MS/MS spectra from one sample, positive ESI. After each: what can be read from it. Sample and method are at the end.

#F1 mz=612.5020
**above 40% of base peak** 595.478 [C32H67O9+ (loss of NH3)], 612.503 [precursor]
**10-40%** 596.481
**below 10%** 133.085, 177.113, 221.135, 225.257 [C16H33+], 265.161 [C12H25O6+], 269.284 [C18H37O+], 309.194, 313.306 [C20H41O2+], 314.309, 357.334, 371.227 [C16H35O9+], 463.386, 507.423 [C28H59O7+], 597.482
Result: [M+NH4]+ of C32H66O9; a weak lead is CCCCCCCCCCCCCCCCOCCOCCOCCOCCOCCOCCOCCOCCO or something close to it. Class: Organooxygen compounds. Eluted at 476 s.
Structure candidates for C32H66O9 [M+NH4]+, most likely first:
  CCCCCCCCCCCCCCCCOCCOCCOCCOCCOCCOCCOCCOCCO: 55%
  other: 45%

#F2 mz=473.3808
**above 40% of base peak** 455.371 [C27H51O5+ (loss of H2O)]
**10-40%** 217.143 [C11H21O4+], 239.235 [C16H31O+], 313.272 [C19H37O3+], 314.279, 456.375
**below 10%** 199.132 [C11H19O3+], 240.239, 457.379
Result: Best ion formula, uncertain: C27H53O6+. Eluted at 473 s.

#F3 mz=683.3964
**above 40% of base peak** 603.444 [C31H64NaO9+ (loss of SO3)]
**10-40%** 366.138, 559.421 [C29H60NaO8+], 604.448, 605.450
**below 10%** 227.127, 337.105, 338.109, 365.131, 413.213, 681.476
Result: Ion C31H64NaO12S+, likely [M+Na]+ of C31H64O12S; structure open. Eluted at 493 s.
Structure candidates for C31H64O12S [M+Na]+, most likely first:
  CCCCCCCCCCCCCCCOCCOCCOCCOCCOCCOCCOCCOCCOS(=O)(=O)O (in silico): 19%
  other: 81%

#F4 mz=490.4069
**above 40% of base peak** 313.272 [C19H37O3+], 455.371 [C27H51O5+ (loss of H2O + NH3)]
**10-40%** 217.143 [C11H21O4+], 239.233 [C16H31O+], 456.375
**below 10%** 112.991, 144.106, 172.125, 175.130, 182.115 [C10H16NO2+], 199.137, 229.149, 245.134 [C12H21O5+], 246.247, 251.050, 265.169, 272.185, 314.262, 314.290, 315.283, 325.263, 332.287, 365.273, 411.356, 421.339, 445.853, 454.450, 457.377
Result: Best ion formula, uncertain: C27H56NO6+. Eluted at 473 s.

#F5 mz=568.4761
**above 40% of base peak** 551.451 [C30H63O8+ (loss of NH3)], 568.478 [precursor]
**10-40%** 133.086, 177.112, 313.311, 327.200 [C14H31O8+], 552.454
**below 10%** 221.138, 269.284 [C18H37O+], 357.335, 553.461
Result: [M+NH4]+ of C30H62O8; a weak lead is CCCCCCCCCCCCCCCCOCCOCCOCCOCCOCCOCCOCCO or something close to it. Class: Organooxygen compounds. Eluted at 478 s.
Structure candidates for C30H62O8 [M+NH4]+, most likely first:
  CCCCCCCCCCCCCCCCOCCOCCOCCOCCOCCOCCOCCO: 52%
  CCCCCCCCC(CCCCCC)COCCOCCOCCOCCOCCOCCOCCO: 4%
  other: 44%

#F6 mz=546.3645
**above 40% of base peak** 449.382 [C25H53O6+ (loss of H3NO3S)], 466.407
**10-40%** 221.136, 450.386, 543.383
**below 10%** 97.101 [C7H13+], 109.107, 177.115, 199.128, 239.151, 240.150, 317.217, 332.227, 353.390, 467.411, 509.388, 510.412, 543.428
Result: [M+NH4]+ of C25H52O9S; a weak lead is CCCCCCCCCCCCCCCOCCOCCOCCOCCOCCOS(=O)(=O)O or something close to it. Eluted at 485 s.
Structure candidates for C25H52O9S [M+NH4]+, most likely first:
  CCCCCCCCCCCCCCCOCCOCCOCCOCCOCCOS(=O)(=O)O: 50%
  other: 50%

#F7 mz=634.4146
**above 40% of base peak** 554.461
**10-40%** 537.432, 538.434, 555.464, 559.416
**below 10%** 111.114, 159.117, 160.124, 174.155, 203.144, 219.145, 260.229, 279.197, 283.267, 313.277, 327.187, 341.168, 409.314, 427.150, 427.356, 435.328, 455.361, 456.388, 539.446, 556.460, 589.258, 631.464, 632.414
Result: Best ion formula, uncertain: C29H64NO11S+. A better scan would help confirm this. Eluted at 491 s.

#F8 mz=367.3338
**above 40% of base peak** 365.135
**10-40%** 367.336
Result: Best ion formula, uncertain: C27H43+. A better scan would help confirm this. Some main peaks are unassigned, so the spectrum may be mixed. Eluted at 478 s.

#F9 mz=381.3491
**above 40% of base peak** 381.350 [precursor]
**10-40%** 105.067, 133.099 [C10H13+], 145.100 [C11H13+], 147.119, 159.116 [C12H15+], 199.146 [C15H19+]
**below 10%** 93.074, 111.116 [C8H15+], 117.070 [C9H9+], 123.117 [C9H15+], 125.129, 131.086 [C10H11+], 134.109, 143.086 [C11H11+], 148.116, 151.151, 179.183, 187.144, 207.210 [C15H27+], 213.165 [C16H21+], 214.168, 225.149, 227.174, 275.272 [C20H35+], 287.270 [C21H35+ (loss of C7H10)], 288.274, 348.351
Result: Best ion formula, uncertain: C28H45+. A better scan would help confirm this. Eluted at 491 s.
Structure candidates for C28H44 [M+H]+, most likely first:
  C=C(CCC(C)C1CCC2C3CC=C4C=CCCC4(C)C3CCC12C)C(C)C: 10%
  CC(C)C(C)CCC(C)C1CCC2C3C=CC4=CC=CCC4(C)C3CCC12C: 4%
  CC(C)CCCC(C)C1CCC2C3=CC=C4C=CCCC4(C)C3(C)CCC21C: 3%
  other: 83%

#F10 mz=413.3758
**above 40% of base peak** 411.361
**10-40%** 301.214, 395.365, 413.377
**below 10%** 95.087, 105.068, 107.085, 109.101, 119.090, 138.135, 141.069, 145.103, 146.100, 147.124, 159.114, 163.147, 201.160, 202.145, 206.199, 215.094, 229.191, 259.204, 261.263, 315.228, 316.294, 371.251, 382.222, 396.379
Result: Best ion formula, uncertain: C29H49O+. Eluted at 476 s.

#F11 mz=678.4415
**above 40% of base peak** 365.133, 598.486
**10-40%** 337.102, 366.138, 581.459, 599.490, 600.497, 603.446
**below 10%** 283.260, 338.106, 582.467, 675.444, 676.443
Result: Best ion formula, uncertain: C31H68NO12S+. This ion alone may not settle the call. Eluted at 494 s.

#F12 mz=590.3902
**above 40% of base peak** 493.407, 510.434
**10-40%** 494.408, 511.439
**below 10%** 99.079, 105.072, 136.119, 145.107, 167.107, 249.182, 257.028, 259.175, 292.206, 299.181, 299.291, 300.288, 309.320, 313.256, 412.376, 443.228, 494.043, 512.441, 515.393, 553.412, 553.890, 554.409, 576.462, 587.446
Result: Best ion formula, uncertain: C27H60NO10S+. Eluted at 489 s.

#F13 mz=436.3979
**above 40% of base peak** 419.372 [C24H51O5+ (loss of NH3)]
**10-40%** 133.085, 195.122 [C8H19O5+], 420.375
**below 10%** 177.113, 421.382
Result: [M+NH4]+ of C24H50O5; a weak lead is 2-[2-[2-(2-hexadecoxyethoxy)ethoxy]ethoxy]ethanol, CCCCCCCCCCCCCCCCOCCOCCOCCOCCO or something close to it. Class: Organooxygen compounds. Eluted at 482 s.
Structure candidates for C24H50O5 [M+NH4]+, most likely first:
  2-[2-[2-(2-hexadecoxyethoxy)ethoxy]ethoxy]ethanol, CCCCCCCCCCCCCCCCOCCOCCOCCOCCO: 54%
  other: 46%

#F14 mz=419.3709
**above 40% of base peak** 133.086, 195.122 [C8H19O5+], 419.371 [precursor]
**10-40%** 127.145, 142.177, 151.095 [C6H15O4+], 177.108, 225.256 [C16H33+], 269.276
**below 10%** 97.100 [C7H13+], 117.068 [C9H9+], 121.064 [C8H9O+], 125.138, 128.163, 152.101, 153.170, 156.182, 171.140, 180.183, 196.124, 239.148, 285.215, 313.301, 325.238, 331.327, 332.020, 357.340, 363.239
Result: Best ion formula, uncertain: C24H51O5+. Eluted at 483 s.
Structure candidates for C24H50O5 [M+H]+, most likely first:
  2-[2-[2-(2-hexadecoxyethoxy)ethoxy]ethoxy]ethanol, CCCCCCCCCCCCCCCCOCCOCCOCCOCCO: 38%
  CCCCCCC(CCC(CC)CCCC)OCCOCCOCCOCCO: 3%
  2-[2-[2-(2-hexadecan-6-yloxyethoxy)ethoxy]ethoxy]ethanol, CCCCCCCCCCC(CCCCC)OCCOCCOCCOCCO: 3%
  other: 56%

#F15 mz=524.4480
**above 40% of base peak** 507.424 [C28H59O7+ (loss of NH3)], 508.428
**10-40%** 133.087, 177.111, 283.173 [C12H27O7+], 524.452 [precursor]
**below 10%** 222.146 [C13H20NO2+], 225.253, 239.150, 253.140, 269.284 [C18H37O+], 284.178, 307.732, 313.275, 313.306, 314.313, 357.335, 443.315, 463.402 [C26H55O6+ (loss of C2H7NO)], 509.427
Result: Ion C28H62NO7+, likely [M+NH4]+ of C28H58O7; structure open. Class: Organooxygen compounds. A better scan would help confirm this. Eluted at 482 s.
Structure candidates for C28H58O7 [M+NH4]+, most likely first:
  CCCCCCCCCCCCCCCCOCCOCCOCCOCCOCCOCCO: 47%
  other: 53%

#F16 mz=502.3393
**above 40% of base peak** 405.357 [C23H49O5+ (loss of H3NO3S)], 406.357
**10-40%** 141.114, 195.124, 365.136, 500.397
**below 10%** 99.042 [C5H7O2+], 133.065 [C9H9O+], 133.086 [C6H13O3+], 135.001, 140.987, 145.021, 151.096 [C6H15O4+], 177.111 [C8H17O4+], 181.102, 183.141, 211.126, 257.067, 282.171 [C12H28NO4S+], 299.298, 314.275, 411.295 [C20H43O8+ (loss of C3H9NS)], 413.253 [C19H41O7S+ (loss of C4H11NO)], 423.383, 463.316, 466.355, 467.369, 484.255
Result: [M+NH4]+ of C23H48O8S; a weak lead is CCCCCCCCCCCCCCCOCCOCCOCCOCCOS(=O)(=O)O or something close to it. Class: Organic sulfuric acids and derivatives. A better scan would help confirm this. Eluted at 481 s.
Structure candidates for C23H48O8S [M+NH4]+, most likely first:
  CCCCCCCCCCCCCCCOCCOCCOCCOCCOS(=O)(=O)O: 58%
  other: 42%

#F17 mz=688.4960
**above 40% of base peak** 227.127 [C12H19O4+], 397.220, 415.232 [C21H35O8+], 483.366 [C28H51O6+], 653.459 [C37H65O9+ (loss of H2O + NH3)]
**10-40%** 125.095 [C8H13O+], 171.102 [C9H15O3+], 398.222, 416.235, 484.373, 604.447 [C36H62NO6+ (loss of CH8O4)], 654.465, 688.494 [precursor]
**below 10%** 97.100 [C7H13+], 107.083 [C8H11+], 109.101 [C8H13+], 153.090 [C9H13O2+], 189.112 [C9H17O4+], 228.129, 230.161, 399.220 [C17H35O10+], 413.211, 417.237, 485.373, 605.445, 655.466, 671.476 [C37H67O10+ (loss of NH3)], 672.467 [C36H66NO10+ (loss of CH4)]
Result: Best ion formula, uncertain: C37H70NO10+. Eluted at 495 s.

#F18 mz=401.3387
**above 40% of base peak** 401.340 [precursor]
**10-40%** 291.266 [C20H35O+], 383.326 [C27H43O+ (loss of H2O)]
**below 10%** 91.054 [C7H7+], 97.065 [C6H9O+], 105.067, 109.066, 119.087 [C9H11+], 143.083 [C11H11+], 145.100 [C11H13+], 157.040, 157.098, 161.097 [C11H13O+], 161.126, 177.090 [C11H13O2+], 229.162, 237.163, 253.186, 275.270 [C20H35+], 292.269, 293.280 [C20H37O+], 303.294, 365.323, 366.325, 372.075, 373.353, 383.182, 399.308
Result: The ion is C27H45O2+. A better scan would help confirm this. Eluted at 489 s.
Structure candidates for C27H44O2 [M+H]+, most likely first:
  alfacalcidol, C=C1C(=CC=C2CCCC3(C)C2CCC3C(C)CCCC(C)C)CC(O)CC1O: 38%
  cholesta-5,7-dien-3beta,25-diol, CC(CCCC(C)(C)O)C1CCC2C3=CC=C4CC(O)CCC4(C)C3CCC21C: 4%
  Cholesta-5,7-diene-1,3-diol, CC(C)CCCC(C)C1CCC2C3=CC=C4CC(O)CC(O)C4(C)C3CCC21C: 3%
  other: 55%

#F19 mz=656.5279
**above 40% of base peak** 656.530 [precursor]
**10-40%** 639.505 [C34H71O10+ (loss of NH3)], 640.505
**below 10%** 133.085, 134.088, 177.112, 198.087, 221.140, 235.095 [C13H15O4+], 265.162 [C12H25O6+], 275.023, 309.192, 309.284, 310.191, 313.308 [C20H41O2+], 314.308, 325.166, 337.101, 357.333 [C22H45O3+], 358.340, 365.142, 372.240, 383.241, 397.236, 415.255 [C18H39O10+], 506.373, 551.444 [C30H63O8+], 641.511
Result: Ion C34H74NO10+, likely [M+NH4]+ of C34H70O10; structure open. A better scan would help confirm this. Eluted at 477 s.
Structure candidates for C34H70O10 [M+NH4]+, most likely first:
  CCCCCCCCCCCCCCCCOCCOCCOCCOCCOCCOCCOCCOCCOCCO: 37%
  other: 63%

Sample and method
Source: Homo sapiens
MS platform: maXis
Preparation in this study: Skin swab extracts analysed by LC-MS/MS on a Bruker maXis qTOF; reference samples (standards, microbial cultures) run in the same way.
Material: skin swab
Title: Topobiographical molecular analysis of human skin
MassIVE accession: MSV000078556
